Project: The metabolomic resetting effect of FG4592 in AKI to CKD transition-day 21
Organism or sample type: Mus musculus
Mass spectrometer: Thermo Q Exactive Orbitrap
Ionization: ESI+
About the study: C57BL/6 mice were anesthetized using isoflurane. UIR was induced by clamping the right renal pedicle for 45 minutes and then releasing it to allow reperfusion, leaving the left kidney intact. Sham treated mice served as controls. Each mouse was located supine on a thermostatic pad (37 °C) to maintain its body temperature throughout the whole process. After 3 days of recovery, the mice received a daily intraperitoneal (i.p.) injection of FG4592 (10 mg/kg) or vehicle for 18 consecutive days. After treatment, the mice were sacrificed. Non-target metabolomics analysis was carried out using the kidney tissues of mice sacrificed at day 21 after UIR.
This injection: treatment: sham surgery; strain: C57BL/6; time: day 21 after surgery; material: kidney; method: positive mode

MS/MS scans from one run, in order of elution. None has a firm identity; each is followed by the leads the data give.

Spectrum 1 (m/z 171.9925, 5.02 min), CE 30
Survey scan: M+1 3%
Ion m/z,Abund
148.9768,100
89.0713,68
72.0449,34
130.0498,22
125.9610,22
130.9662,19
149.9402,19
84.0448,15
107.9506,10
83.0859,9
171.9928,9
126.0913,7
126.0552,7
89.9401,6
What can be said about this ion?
Unknown.

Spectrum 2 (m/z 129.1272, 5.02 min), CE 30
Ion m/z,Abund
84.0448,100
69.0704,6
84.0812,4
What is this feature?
Ion formula C8H17O+; adduct and structure open. Another ion of the same compound would help confirm this. Much of the strong signal is not assigned to this ion. The spectrum may be mixed.

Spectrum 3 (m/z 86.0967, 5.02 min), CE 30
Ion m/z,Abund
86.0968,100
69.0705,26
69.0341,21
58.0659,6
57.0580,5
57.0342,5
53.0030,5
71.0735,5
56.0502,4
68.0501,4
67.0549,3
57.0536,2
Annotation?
Mass differences fit NH3 to 69.0705, C2H4 to 58.0659. Small ions: 69.0705 C5H9+.

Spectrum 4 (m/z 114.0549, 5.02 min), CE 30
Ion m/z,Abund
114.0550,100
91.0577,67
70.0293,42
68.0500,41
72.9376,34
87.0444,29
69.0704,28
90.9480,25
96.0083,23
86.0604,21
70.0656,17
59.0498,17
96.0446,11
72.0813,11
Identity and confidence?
Ion C5H8NO2+, likely [M+H]+ of C5H7NO2; structure open. The spectrum may be mixed.

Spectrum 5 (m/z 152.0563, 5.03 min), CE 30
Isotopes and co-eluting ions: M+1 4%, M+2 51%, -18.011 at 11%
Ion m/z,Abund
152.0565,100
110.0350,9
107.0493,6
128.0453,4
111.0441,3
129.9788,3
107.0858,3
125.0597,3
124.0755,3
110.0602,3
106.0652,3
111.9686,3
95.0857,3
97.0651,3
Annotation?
Ion formula probably C5H6N5O+.

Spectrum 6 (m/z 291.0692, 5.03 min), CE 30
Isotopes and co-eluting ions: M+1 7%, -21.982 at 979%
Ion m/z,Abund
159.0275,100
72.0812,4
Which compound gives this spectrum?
Likely Inosine, O=c1nc[nH]c2c1ncn2C1OC(CO)C(O)C1O (C10H12N4O5, [M+Na]+). Class: Purine nucleosides. Estimated probability 0.73.
Peak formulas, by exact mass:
  72.0812 = C4H10N+
  159.0275 = C5H4N4NaO+ loss of C5H8O4
Candidates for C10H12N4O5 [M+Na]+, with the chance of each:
  0.73 Inosine, O=c1nc[nH]c2c1ncn2C1OC(CO)C(O)C1O
  0.04 Allopurinol riboside, OCC1OC(n2ncc3c(O)ncnc32)C(O)C1O
  0.23 not listed

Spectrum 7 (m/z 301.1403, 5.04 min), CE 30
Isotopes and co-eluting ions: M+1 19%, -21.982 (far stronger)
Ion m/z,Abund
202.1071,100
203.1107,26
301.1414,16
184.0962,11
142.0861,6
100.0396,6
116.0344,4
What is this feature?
Ion formula probably C16H22NaO4+. This scan alone may not settle the call. Much of the strong signal is not assigned to this ion.

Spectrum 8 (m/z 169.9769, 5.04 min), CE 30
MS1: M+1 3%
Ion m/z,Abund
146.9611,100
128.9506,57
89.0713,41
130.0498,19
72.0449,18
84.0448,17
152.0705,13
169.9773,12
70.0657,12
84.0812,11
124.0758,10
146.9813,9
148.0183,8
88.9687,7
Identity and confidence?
Likely iron adduct ion: FeC4H6N2O2+. Estimated probability 0.97.

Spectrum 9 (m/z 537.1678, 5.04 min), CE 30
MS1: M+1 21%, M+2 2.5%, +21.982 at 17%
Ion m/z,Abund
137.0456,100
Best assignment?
Ion formula probably C20H25N8O10+. Estimated probability 0.80.
Candidates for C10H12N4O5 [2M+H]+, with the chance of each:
  0.30 Inosine, O=c1nc[nH]c2c1ncn2C1OC(CO)C(O)C1O
  0.70 not listed

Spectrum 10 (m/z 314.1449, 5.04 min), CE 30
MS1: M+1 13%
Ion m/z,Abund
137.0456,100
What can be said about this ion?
Small ions: 137.0456 C5H5N4O+. Ranked ion formulas (unconfirmed): C12H20N5O5+ (score 0.08, explains 82%).

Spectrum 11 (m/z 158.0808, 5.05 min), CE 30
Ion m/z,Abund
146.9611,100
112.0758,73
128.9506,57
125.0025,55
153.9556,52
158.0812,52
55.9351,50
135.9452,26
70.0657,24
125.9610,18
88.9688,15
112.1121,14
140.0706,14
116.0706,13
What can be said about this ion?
Ion formula C7H12NO3+; adduct and structure open. Much of the strong signal is not assigned to this ion. The spectrum may be mixed.

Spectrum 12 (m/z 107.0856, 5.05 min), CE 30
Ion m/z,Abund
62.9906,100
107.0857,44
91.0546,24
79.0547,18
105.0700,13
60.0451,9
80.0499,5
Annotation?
Ion formula C8H11+; adduct and structure open. The spectrum may be mixed.

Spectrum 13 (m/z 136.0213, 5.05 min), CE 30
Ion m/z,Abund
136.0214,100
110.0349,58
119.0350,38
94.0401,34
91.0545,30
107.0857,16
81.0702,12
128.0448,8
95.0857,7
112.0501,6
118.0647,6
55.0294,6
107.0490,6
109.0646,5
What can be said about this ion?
Ion formula probably C7H6NS+. This spectrum alone may not be enough to confirm it. The spectrum may be mixed.

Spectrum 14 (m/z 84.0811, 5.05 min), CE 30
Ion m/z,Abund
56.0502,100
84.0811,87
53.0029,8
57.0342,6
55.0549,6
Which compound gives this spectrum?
Ion C5H10N+, likely [M+H]+ of C5H9N; structure open. Estimated probability 0.71. The spectrum may be mixed.
Peak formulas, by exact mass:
  55.0549 = C4H7+ loss of CH3N
  56.0502 = C3H6N+ loss of C2H4
  84.0811 = precursor
Candidates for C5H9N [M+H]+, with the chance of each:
  0.19 Pentanenitrile, CCCCC#N
  0.04 2-methyl-3-methylideneazetidine, C=C1CNC1C
  0.77 not listed

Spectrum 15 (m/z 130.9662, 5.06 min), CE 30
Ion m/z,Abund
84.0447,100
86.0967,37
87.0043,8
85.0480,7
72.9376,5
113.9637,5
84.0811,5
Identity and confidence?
Unknown. The spectrum may be mixed.

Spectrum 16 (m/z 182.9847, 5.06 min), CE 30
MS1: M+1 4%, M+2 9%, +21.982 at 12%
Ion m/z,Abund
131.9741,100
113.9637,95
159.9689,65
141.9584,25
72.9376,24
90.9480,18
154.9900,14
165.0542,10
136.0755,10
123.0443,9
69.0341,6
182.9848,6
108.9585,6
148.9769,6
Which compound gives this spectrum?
Likely inorganic or metal-containing ion. Estimated probability 0.80.

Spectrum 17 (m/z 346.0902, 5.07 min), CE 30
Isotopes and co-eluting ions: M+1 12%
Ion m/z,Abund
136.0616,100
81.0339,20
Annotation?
[M+H]+ of C11H16N5O6P; a weak lead is COP(=O)(O)OC1CC(n2cnc3c(N)ncnc32)OC1CO or something close to it. Estimated probability 0.51.
Peak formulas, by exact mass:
  81.0339 = C5H5O+
Candidates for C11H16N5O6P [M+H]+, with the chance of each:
  0.41 COP(=O)(O)OC1CC(n2cnc3c(N)ncnc32)OC1CO
  0.06 COP(=O)(O)OCC1OC(n2cnc3c(N)ncnc32)CC1O
  0.53 not listed

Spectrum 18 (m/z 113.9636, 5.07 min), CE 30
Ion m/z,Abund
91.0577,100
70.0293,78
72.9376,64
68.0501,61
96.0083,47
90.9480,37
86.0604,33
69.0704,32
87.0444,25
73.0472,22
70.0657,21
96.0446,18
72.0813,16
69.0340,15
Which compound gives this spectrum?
Unknown. The spectrum may be mixed.

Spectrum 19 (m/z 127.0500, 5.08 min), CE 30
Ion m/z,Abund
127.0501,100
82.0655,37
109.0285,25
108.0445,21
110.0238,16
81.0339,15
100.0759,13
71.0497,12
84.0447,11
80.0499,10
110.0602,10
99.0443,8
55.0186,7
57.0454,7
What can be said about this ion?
Ion C5H7N2O2+, likely [M+H]+ of C5H6N2O2; structure open. The spectrum may be mixed.

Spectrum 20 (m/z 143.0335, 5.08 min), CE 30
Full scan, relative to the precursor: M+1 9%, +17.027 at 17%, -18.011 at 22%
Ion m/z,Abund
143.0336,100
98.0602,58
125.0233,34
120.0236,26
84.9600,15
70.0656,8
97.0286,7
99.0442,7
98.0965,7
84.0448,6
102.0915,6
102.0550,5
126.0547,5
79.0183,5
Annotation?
Mass differences fit H2O to 125.0233, CO2 to 99.0442, CH2O2 to 97.0286. Small ions: 125.0233 C6H5O3+, 99.0442 C5H7O2+, 97.0286 C5H5O2+, 79.0183 C5H3O+.

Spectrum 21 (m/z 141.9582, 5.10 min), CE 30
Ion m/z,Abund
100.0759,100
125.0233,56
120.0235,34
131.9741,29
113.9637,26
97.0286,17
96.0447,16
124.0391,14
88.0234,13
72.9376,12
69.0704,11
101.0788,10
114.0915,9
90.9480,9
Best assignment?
Mass differences fit CO to 113.9637.

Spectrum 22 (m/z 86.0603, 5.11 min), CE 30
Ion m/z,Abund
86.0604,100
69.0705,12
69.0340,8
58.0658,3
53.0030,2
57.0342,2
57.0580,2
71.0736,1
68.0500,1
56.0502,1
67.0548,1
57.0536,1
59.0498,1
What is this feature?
Mass differences fit NH3 to 69.0340. Small ions: 69.0340 C4H5O+, 68.0500 C4H6N+. The spectrum may be mixed.

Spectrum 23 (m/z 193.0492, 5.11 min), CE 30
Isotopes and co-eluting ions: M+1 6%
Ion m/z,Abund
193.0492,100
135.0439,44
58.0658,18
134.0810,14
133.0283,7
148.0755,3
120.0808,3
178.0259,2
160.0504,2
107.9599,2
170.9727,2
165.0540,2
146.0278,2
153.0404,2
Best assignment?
Ion C10H9O4+, likely [M+H]+ of C10H8O4; structure open. Estimated probability 0.74.
Peak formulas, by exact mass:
  133.0283 = C8H5O2+ loss of C2H4O2
  135.0439 = C8H7O2+ loss of C2H2O2
  165.0540 = C9H9O3+ loss of CO
  193.0492 = precursor

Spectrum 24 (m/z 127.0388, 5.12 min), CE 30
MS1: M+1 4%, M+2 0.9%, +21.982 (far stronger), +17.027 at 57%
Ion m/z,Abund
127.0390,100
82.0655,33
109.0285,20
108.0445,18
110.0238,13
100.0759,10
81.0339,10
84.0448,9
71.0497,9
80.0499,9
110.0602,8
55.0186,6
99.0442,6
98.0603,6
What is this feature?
Mass differences fit H2O to 109.0285, CO to 99.0442, CH2O2 to 81.0339. Small ions: 109.0285 C6H5O2+, 99.0442 C5H7O2+, 81.0339 C5H5O+, 71.0497 C4H7O+.

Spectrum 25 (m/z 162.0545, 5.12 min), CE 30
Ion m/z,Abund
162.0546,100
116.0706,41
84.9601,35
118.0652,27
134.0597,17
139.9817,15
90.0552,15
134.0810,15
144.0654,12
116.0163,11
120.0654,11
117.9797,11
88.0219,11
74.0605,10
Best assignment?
Ion C9H8NO2+, likely [M+H]+ of C9H7NO2; structure open. The spectrum may be mixed.

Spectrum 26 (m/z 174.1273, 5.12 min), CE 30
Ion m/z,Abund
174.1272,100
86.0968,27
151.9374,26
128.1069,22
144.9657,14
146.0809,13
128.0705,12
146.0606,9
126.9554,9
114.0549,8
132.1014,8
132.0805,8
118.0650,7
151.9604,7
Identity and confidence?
Ion formula probably C12H16N+. The spectrum may be mixed.

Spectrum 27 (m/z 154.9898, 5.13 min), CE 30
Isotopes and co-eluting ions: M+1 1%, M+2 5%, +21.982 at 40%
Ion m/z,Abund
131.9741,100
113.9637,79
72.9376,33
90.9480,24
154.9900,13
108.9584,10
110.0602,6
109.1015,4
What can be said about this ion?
Likely inorganic or metal-containing ion. Estimated probability 0.80.

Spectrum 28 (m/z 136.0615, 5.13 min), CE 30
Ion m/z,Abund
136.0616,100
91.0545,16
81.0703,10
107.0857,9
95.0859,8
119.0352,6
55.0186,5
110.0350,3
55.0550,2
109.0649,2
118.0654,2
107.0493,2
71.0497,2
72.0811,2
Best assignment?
Ion formula probably C5H6N5+. Possibly formed in the source. The spectrum may be mixed.

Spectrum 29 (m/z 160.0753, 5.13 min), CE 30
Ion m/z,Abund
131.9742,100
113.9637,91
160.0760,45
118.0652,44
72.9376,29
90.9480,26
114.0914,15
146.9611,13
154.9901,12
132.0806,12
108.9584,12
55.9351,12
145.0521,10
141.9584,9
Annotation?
Ion formula probably C10H10NO+. This scan alone may not settle the call. Much of the strong signal is not assigned to this ion. The spectrum may be mixed.
